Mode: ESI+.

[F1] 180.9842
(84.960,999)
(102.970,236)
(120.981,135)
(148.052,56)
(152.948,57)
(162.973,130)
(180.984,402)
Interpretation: Reads as inorganic or metal-containing ion. Estimated probability 0.80. RT 68 s.

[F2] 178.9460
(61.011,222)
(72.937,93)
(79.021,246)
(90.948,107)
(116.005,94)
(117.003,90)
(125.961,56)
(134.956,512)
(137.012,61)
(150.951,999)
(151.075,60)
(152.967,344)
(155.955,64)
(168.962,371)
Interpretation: Reads as inorganic or metal-containing ion. Estimated probability 0.80. RT 29 s.

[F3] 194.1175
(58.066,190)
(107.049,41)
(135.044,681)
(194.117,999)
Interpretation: [M]+ of C11H16NO2; best candidate, uncertain: (4-carboxyphenyl)methyl-trimethylazanium, C[N+](C)(C)Cc1ccc(C(=O)O)cc1. Estimated probability 0.58. RT 654 s.
Ranked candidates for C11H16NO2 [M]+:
(4-carboxyphenyl)methyl-trimethylazanium, C[N+](C)(C)Cc1ccc(C(=O)O)cc1, p=0.58
(3-carboxyphenyl)methyl-trimethylazanium, C[N+](C)(C)Cc1cccc(C(=O)O)c1, p=0.06
none of these, p=0.36
Assigned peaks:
194.117 C11H16NO2+ (precursor)
135.044 C8H7O2+ (loss of C3H9N)
107.049 C7H7O+ (loss of C4H9NO)
58.066 C3H8N+

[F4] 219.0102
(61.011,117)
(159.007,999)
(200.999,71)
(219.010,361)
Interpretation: Candidate ion formulas, none certain: C6H8ClN4OS+ 0.73; C5H8N4O2PS+ 0.09. The first would be C6H7ClN4OS as [M+H]+. Assuming C6H8ClN4OS+: main product ions: 200.999 C6H6ClN4S+, 159.007 C4H4ClN4O+, 61.011 C2H5S+. RT 32 s.

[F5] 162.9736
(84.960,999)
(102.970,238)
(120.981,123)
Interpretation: Reads as inorganic or metal-containing ion. Estimated probability 0.80. RT 259 s.

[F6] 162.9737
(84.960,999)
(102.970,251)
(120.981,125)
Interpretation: Reads as inorganic or metal-containing ion. Estimated probability 0.80. RT 103 s.

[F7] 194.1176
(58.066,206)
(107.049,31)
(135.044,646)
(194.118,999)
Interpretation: [M]+ of C11H16NO2; best candidate, uncertain: (4-carboxyphenyl)methyl-trimethylazanium, C[N+](C)(C)Cc1ccc(C(=O)O)cc1. Estimated probability 0.58. RT 613 s.
Ranked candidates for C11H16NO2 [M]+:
(4-carboxyphenyl)methyl-trimethylazanium, C[N+](C)(C)Cc1ccc(C(=O)O)cc1, p=0.58
(3-carboxyphenyl)methyl-trimethylazanium, C[N+](C)(C)Cc1cccc(C(=O)O)c1, p=0.06
none of these, p=0.36
Assigned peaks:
194.118 C11H16NO2+ (precursor)
135.044 C8H7O2+ (loss of C3H9N)
107.049 C7H7O+ (loss of C4H9NO)
58.066 C3H8N+

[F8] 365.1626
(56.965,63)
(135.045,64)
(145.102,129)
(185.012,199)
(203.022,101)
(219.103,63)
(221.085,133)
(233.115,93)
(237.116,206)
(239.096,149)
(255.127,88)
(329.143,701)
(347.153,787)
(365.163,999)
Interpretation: Mass differences fit H2O to 347.153. Fragments with one fitting formula: 145.102 C11H13+. Candidate ion formulas, none certain: C16H29O7S+ 0.41. RT 270 s.

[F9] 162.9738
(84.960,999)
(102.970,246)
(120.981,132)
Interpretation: Likely calcium adduct ion: CaC3H7O3S+. Estimated probability 0.65. RT 150 s.

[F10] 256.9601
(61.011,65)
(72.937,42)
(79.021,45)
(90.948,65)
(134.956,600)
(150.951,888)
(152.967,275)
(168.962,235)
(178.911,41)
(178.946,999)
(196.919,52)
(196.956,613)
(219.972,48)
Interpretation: Reads as inorganic or metal-containing ion. Estimated probability 0.80. RT 33 s.

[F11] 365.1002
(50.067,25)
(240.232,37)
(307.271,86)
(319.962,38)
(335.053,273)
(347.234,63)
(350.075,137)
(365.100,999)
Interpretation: Tentative composition C19H18NaO6+. Estimated probability 0.83. RT 452 s.
Ranked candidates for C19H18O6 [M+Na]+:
COc1ccc(-c2oc3cc(C)cc(O)c3c(=O)c2OC)cc1OC, p=0.09
Scutellarein tetramethyl ether, COc1ccc(-c2cc(=O)c3c(OC)c(OC)c(OC)cc3o2)cc1, p=0.05
6-Demethoxytangeretin, COc1ccc(-c2cc(=O)c3c(OC)cc(OC)c(OC)c3o2)cc1, p=0.04
none of these, p=0.82
Assigned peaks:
365.100 C19H18NaO6+ (precursor)
350.075 C18H15NaO6+•
335.053 C17H12NaO6+ (loss of C2H6)

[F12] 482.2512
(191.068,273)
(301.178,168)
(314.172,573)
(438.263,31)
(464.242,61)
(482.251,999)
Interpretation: Ion C26H37NNaO6+, likely [M+Na]+ of C26H37NO6; structure open. Estimated probability 0.79. RT 376 s.
Ranked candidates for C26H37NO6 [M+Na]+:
8-desmethoxy-isomigrastatin, CC(=CC(C)C(=O)CCCC1CC(=O)NC(=O)C1)C1OC(=O)C=CCCC=CCC(O)C1C, p=0.12
CC1=CC(C)C(O)CC=CCCC=CC(=O)OC1C(C)C(=O)CCCC1CC(=O)NC(=O)C1, p=0.04
none of these, p=0.84
Assigned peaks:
482.251 C26H37NNaO6+ (precursor)
464.242 C26H35NNaO5+ (loss of H2O)
438.263 C25H37NNaO4+ (loss of CO2)
314.172 C17H25NNaO3+
301.178 C17H26NaO3+
191.068 C9H12NaO3+

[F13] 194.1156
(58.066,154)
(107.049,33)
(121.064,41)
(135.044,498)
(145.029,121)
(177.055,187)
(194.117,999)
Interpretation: Tentative composition C11H16NO2+. Estimated probability 0.81. RT 66 s.
Ranked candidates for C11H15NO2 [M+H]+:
Butyl 4-aminobenzoate, CCCCOC(=O)c1ccc(N)cc1, p=0.14
CNC(C)Cc1cccc(C(=O)O)c1 (in silico), p=0.03
none of these, p=0.83
Assigned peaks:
194.117 C11H16NO2+ (precursor)
135.044 C8H7O2+ (loss of C3H9N)
121.064 C8H9O+ (loss of C3H7NO)
107.049 C7H7O+ (loss of C4H9NO)
58.066 C3H8N+

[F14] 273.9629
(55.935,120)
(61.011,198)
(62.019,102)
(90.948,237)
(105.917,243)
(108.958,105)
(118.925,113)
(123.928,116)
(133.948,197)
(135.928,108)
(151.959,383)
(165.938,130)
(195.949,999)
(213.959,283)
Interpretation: Reads as inorganic or metal-containing ion. Estimated probability 0.80. RT 35 s.

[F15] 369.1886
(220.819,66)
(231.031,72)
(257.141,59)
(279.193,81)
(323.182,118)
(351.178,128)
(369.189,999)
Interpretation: Tentative composition C17H30NaO7+. RT 502 s.

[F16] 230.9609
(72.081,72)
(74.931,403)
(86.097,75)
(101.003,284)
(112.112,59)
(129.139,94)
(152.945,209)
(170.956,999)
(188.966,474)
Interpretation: Reads as inorganic or metal-containing ion. Estimated probability 0.80. RT 28 s.

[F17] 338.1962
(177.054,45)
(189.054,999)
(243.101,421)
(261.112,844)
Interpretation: Ion C18H28NO5+, likely [M+NH4]+ of C18H24O5; structure open. Class: Coumarins and derivatives. Estimated probability 0.99. RT 257 s.
Ranked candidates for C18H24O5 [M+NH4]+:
COc1ccc2ccc(=O)oc2c1CC(O)C(C)(C)OC(C)C (in silico), p=0.19
none of these, p=0.81
Assigned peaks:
261.112 C15H17O4+ (loss of C3H11NO)
243.101 C15H15O3+ (loss of C3H13NO2)
177.054 C10H9O3+

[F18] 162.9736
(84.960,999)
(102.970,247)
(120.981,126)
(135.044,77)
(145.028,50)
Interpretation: Reads as inorganic or metal-containing ion. Estimated probability 0.80. RT 41 s.

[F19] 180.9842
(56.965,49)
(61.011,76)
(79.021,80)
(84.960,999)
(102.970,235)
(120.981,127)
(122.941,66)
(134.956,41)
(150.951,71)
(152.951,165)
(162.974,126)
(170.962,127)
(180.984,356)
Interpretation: Reads as inorganic or metal-containing ion. Estimated probability 0.80. RT 28 s.

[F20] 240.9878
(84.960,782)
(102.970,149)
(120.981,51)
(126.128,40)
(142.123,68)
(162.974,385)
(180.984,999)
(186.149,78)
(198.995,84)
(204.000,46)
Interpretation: Reads as inorganic or metal-containing ion. Estimated probability 0.80. RT 135 s.

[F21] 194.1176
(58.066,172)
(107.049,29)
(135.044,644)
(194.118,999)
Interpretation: [M]+ of C11H16NO2; best candidate, uncertain: (4-carboxyphenyl)methyl-trimethylazanium, C[N+](C)(C)Cc1ccc(C(=O)O)cc1. Estimated probability 0.58. RT 593 s.
Ranked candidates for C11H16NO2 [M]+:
(4-carboxyphenyl)methyl-trimethylazanium, C[N+](C)(C)Cc1ccc(C(=O)O)cc1, p=0.58
(3-carboxyphenyl)methyl-trimethylazanium, C[N+](C)(C)Cc1cccc(C(=O)O)c1, p=0.06
none of these, p=0.36
Assigned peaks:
194.118 C11H16NO2+ (precursor)
135.044 C8H7O2+ (loss of C3H9N)
107.049 C7H7O+ (loss of C4H9NO)
58.066 C3H8N+

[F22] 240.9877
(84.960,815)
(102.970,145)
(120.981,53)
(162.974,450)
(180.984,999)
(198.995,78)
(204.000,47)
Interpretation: Reads as inorganic or metal-containing ion. This scan alone may not settle the call. Estimated probability 0.78. RT 27 s.

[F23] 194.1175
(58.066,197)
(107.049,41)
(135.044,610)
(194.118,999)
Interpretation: [M]+ of C11H16NO2; best candidate, uncertain: (4-carboxyphenyl)methyl-trimethylazanium, C[N+](C)(C)Cc1ccc(C(=O)O)cc1. Estimated probability 0.58. RT 521 s.
Ranked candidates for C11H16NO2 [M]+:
(4-carboxyphenyl)methyl-trimethylazanium, C[N+](C)(C)Cc1ccc(C(=O)O)cc1, p=0.58
(3-carboxyphenyl)methyl-trimethylazanium, C[N+](C)(C)Cc1cccc(C(=O)O)c1, p=0.06
none of these, p=0.36
Assigned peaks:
194.118 C11H16NO2+ (precursor)
135.044 C8H7O2+ (loss of C3H9N)
107.049 C7H7O+ (loss of C4H9NO)
58.066 C3H8N+

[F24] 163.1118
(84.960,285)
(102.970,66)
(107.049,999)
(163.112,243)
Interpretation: Ion C11H15O+, likely [M+H]+ of C11H14O; structure open. Estimated probability 0.89. RT 360 s.
Ranked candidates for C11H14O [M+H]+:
6-methyl-5,6,7,8-tetrahydronaphthalen-1-ol, CC1CCc2c(O)cccc2C1, p=0.11
4-(2,2-dimethylcyclopropyl)phenol, CC1(C)CC1c1ccc(O)cc1, p=0.03
3-(cyclobutylmethyl)phenol, Oc1cccc(CC2CCC2)c1, p=0.03
4-(cyclobutylmethyl)phenol, Oc1ccc(CC2CCC2)cc1, p=0.03
4-(2-cyclopropylethyl)phenol, Oc1ccc(CCC2CC2)cc1, p=0.03
none of these, p=0.77
Assigned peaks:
163.112 C11H15O+ (precursor)
107.049 C7H7O+ (loss of C4H8)

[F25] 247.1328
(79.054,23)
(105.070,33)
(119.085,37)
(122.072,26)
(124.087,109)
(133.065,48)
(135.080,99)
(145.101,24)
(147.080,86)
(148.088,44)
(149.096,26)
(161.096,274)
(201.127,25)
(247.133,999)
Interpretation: Ion C15H19O3+, likely [M+H]+ of C15H18O3; structure open. Estimated probability 0.80. RT 279 s.
Ranked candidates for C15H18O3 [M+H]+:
Leucodin, CC1=CC(=O)C2=C(C)CCC3C(C)C(=O)OC3C12, p=0.08
C=C1C(=O)OC2CC(C)C3CC(=O)C(C)=C3CC12, p=0.04
none of these, p=0.88
Assigned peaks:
247.133 C15H19O3+ (precursor)
201.127 C14H17O+ (loss of CH2O2)
161.096 C11H13O+ (loss of C4H6O2)
149.096 C10H13O+ (loss of C5H6O2)
148.088 C10H12O+•
147.080 C10H11O+
145.101 C11H13+
135.080 C9H11O+
133.065 C9H9O+
119.085 C9H11+
105.070 C8H9+
79.054 C6H7+

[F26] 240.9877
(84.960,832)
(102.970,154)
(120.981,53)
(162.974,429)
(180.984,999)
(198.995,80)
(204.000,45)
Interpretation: Reads as inorganic or metal-containing ion. This scan alone may not settle the call. Estimated probability 0.78. RT 59 s.

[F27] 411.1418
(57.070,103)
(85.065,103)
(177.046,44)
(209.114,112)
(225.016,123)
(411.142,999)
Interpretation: Tentatively Heraclenol 2'-(3-methylbutanoate), CC(C)CC(=O)OC(COc1c2occc2cc2ccc(=O)oc12)C(C)(C)O or a related isomer (C21H24O7, [M+Na]+). Class: Coumarins and derivatives. Estimated probability 0.53. RT 510 s.
Ranked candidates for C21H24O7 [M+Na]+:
Heraclenol 2'-(3-methylbutanoate), CC(C)CC(=O)OC(COc1c2occc2cc2ccc(=O)oc12)C(C)(C)O, p=0.27
CCC(C)C(=O)OC(C)(C)C(O)COc1c2occc2cc2ccc(=O)oc12 (in silico), p=0.11
none of these, p=0.62
Assigned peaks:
411.142 C21H24NaO7+ (precursor)
225.016 C11H6NaO4+
209.114 C10H18NaO3+
85.065 C5H9O+
57.070 C4H9+

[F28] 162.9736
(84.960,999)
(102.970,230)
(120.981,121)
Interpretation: Reads as inorganic or metal-containing ion. Estimated probability 0.80. RT 212 s.

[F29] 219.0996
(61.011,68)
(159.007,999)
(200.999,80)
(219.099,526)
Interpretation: Ion C11H16NaO3+, likely [M+Na]+ of C11H16O3; structure open. Much of the strong signal is not assigned to this ion. RT 93 s.

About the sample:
Instrument: Q Exactive
Preparation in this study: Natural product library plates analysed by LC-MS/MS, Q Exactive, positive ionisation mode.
Sample metadata: material: natural product library plate; method: Q Exactive, positive mode
Study: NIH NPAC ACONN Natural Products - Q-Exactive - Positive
Tags: Natural Products
